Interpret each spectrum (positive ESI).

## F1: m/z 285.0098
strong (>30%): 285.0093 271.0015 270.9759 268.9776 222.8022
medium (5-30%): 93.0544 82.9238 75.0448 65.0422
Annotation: Likely inorganic or metal-containing ion. Estimated probability 0.80. Observed at 17.1 min.

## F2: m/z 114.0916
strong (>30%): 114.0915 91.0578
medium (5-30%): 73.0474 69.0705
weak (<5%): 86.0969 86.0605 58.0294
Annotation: Ion C6H12NO+, likely [M+H]+ of C6H11NO; structure open. Observed at 17.1 min.

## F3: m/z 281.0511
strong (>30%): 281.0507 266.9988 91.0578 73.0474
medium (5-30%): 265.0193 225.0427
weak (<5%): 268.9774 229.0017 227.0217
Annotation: Likely siloxane background ion. Estimated probability 0.95. Observed at 17.1 min.

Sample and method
MS platform: Q Exactive HF
Preparation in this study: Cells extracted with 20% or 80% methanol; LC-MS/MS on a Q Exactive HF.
Extract: 80% methanol
Medium: BG11
Run type: medium control
Dataset: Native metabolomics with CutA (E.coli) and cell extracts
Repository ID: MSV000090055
